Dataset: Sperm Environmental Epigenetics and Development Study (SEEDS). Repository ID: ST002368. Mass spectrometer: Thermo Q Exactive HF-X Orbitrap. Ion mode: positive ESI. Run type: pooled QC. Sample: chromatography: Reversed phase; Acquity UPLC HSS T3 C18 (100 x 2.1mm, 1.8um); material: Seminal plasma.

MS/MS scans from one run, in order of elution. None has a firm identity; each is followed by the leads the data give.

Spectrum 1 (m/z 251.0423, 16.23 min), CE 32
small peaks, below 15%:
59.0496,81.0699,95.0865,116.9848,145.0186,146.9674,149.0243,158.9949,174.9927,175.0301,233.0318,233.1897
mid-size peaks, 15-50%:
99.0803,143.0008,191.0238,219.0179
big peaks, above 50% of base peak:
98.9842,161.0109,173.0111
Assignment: Likely metal adduct ion. (p = 0.53) The spectrum may be mixed.

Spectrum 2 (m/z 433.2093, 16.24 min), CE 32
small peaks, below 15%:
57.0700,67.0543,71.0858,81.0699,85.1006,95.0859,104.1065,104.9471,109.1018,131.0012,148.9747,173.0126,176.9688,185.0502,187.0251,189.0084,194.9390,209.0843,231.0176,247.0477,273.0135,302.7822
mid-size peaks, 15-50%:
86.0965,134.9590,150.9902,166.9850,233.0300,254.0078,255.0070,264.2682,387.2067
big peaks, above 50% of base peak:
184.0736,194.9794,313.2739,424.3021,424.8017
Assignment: By mass alone: 109.1018 C8H13+, 104.1065 C5H14NO+, 95.0859 C7H11+, 86.0965 C5H12N+, 81.0699 C6H9+, 71.0858 C5H11+, 67.0543 C5H7+, 57.0700 C4H9+. No formula scored well. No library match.

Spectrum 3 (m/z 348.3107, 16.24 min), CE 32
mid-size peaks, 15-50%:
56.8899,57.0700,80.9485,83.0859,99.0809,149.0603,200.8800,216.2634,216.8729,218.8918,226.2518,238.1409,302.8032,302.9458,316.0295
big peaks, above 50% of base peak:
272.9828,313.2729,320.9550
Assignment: Best ion formula, uncertain: C19H42NO4+. Some main peaks are unassigned, so the spectrum may be mixed. The spectrum may be mixed.

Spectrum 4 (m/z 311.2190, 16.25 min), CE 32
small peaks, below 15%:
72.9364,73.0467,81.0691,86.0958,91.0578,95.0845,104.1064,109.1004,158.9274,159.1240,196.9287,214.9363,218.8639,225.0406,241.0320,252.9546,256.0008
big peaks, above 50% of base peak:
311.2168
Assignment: Likely siloxane background ion. This scan alone may not settle the call. (p = 0.93)

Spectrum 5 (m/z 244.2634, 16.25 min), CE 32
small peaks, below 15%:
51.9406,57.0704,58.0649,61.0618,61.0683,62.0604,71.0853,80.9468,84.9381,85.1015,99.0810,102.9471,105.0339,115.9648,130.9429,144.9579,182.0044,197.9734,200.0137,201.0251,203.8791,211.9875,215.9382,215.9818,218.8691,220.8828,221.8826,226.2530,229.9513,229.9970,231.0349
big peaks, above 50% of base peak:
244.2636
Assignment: Likely formula C15H33NO ([M+H]+, ion C15H34NO+).

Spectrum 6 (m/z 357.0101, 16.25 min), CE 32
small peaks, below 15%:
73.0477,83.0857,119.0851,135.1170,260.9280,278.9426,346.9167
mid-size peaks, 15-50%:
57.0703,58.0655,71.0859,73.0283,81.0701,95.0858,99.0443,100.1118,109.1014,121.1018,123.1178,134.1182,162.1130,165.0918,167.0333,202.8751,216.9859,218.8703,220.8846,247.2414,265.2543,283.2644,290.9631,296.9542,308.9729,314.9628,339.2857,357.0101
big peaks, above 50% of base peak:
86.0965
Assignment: Likely inorganic or metal-containing ion. (p = 0.80)

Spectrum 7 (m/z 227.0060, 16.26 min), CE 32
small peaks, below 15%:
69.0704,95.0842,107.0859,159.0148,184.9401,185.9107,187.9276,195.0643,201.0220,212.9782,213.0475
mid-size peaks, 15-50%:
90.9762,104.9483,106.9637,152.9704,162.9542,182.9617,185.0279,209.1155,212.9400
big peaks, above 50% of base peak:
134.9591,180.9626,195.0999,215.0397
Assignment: Reads as nickel adduct ion (NiC6H12NO3Na+). (p = 0.52) The spectrum may be mixed.

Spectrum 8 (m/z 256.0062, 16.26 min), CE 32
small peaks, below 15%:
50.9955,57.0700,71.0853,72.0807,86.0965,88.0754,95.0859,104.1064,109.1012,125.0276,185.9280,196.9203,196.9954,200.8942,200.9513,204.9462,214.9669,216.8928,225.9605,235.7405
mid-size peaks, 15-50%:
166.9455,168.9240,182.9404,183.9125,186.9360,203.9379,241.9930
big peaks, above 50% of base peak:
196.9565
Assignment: Likely inorganic or metal-containing ion. (p = 0.80)

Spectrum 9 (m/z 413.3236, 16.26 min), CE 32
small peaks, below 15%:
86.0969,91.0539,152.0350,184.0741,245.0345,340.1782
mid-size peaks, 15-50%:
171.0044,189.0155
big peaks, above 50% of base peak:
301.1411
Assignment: By mass alone: 91.0539 C7H7+, 86.0969 C5H12N+. No formula scored well. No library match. The spectrum may be mixed.

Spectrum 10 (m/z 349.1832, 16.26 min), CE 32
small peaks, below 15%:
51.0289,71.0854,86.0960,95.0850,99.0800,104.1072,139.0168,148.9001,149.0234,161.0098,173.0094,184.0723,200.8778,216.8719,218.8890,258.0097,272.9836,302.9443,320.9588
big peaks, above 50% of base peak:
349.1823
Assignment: By mass alone: 104.1072 C5H14NO+, 86.0960 C5H12N+, 71.0854 C5H11+. Possible markers: 104.1072 (choline). No formula scored well. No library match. The spectrum may be mixed.

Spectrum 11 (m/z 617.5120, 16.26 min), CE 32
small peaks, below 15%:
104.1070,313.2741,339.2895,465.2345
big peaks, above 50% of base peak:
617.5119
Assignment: Composition C37H70NaO5+; not identified further. This scan alone may not settle the call.

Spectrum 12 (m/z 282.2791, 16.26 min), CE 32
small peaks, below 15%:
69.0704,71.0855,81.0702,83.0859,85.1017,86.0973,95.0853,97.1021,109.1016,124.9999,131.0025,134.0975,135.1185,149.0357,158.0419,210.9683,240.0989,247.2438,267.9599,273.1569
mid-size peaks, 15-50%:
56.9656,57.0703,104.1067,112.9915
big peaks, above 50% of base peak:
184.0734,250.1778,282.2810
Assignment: By mass alone: 109.1016 C8H13+, 104.1067 C5H14NO+, 95.0853 C7H11+, 85.1017 C6H13+, 83.0859 C6H11+, 81.0702 C6H9+, 71.0855 C5H11+, 69.0704 C5H9+, 57.0703 C4H9+. Possible markers: 104.1067 (choline). No formula scored well. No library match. The spectrum may be mixed.

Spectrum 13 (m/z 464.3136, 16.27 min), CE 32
small peaks, below 15%:
51.9401,57.0704 [C4H9+],71.0864 [C5H11+],95.0857 [C7H11+],97.1004 [C7H13+],98.9844 [H4O4P+],109.1021 [C8H13+],111.1147,180.0449,267.2672,292.2991 [C20H38N+],341.2984,377.2314,402.2600,446.3055,453.8995,454.8955
mid-size peaks, 15-50%:
100.1127 [C6H14N+],421.2747
big peaks, above 50% of base peak:
155.0105 [C3H8O5P+],310.3100 [C20H40NO+],464.3140 [C23H47NO6P+ precursor]
Assignment: Likely formula C23H46NO6P ([M+H]+, ion C23H47NO6P+). Class: Glycerophospholipids. (p = 0.75)

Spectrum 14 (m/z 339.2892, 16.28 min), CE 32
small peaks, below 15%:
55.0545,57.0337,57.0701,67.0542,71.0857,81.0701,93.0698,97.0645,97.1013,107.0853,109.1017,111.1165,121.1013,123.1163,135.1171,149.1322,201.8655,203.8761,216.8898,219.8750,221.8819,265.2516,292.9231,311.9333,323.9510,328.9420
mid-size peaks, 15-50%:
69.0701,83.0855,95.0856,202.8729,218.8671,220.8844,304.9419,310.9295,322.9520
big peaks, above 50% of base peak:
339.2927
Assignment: By mass alone: 149.1322 C11H17+, 135.1171 C10H15+, 121.1013 C9H13+, 111.1165 C8H15+, 109.1017 C8H13+, 107.0853 C8H11+, 97.1013 C7H13+, 97.0645 C6H9O+, 95.0856 C7H11+, 93.0698 C7H9+, 83.0855 C6H11+, 81.0701 C6H9+, 71.0857 C5H11+, 69.0701 C5H9+, 67.0542 C5H7+, 57.0701 C4H9+, 57.0337 C3H5O+, 55.0545 C4H7+. No formula scored well. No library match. The spectrum may be mixed.

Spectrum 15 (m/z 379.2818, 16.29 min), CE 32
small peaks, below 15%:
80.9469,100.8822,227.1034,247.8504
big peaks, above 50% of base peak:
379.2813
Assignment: Composition C21H40NaO4+; not identified further. Another ion of the same compound would help confirm this.

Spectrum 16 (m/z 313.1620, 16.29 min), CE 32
small peaks, below 15%:
55.0545 [C4H7+],57.0338 [C3H5O+],67.0543 [C5H7+],69.0699 [C5H9+],80.9475,89.0597 [C4H9O2+],97.1007 [C7H13+],103.0756 [C5H11O2+],111.1165 [C8H15+],123.1167 [C9H15+],137.1323 [C10H17+],149.0239,199.8921,200.8958,202.8735,216.8906,218.8681,220.8843,239.2377,257.2476,278.9412,281.0502,283.0302,284.9354,296.9537,299.1852
mid-size peaks, 15-50%:
71.0857 [C5H11+],81.0700 [C6H9+],83.0854 [C6H11+],85.1012 [C6H13+],91.0543 [C7H7+],95.0855 [C7H11+],109.1010 [C8H13+],299.0623
big peaks, above 50% of base peak:
57.0701 [C4H9+],313.1625 [C14H26NaO6+ precursor]
Assignment: Best ion formula, uncertain: C14H26NaO6+. This spectrum alone may not be enough to confirm it. (p = 0.80) The spectrum may be mixed.
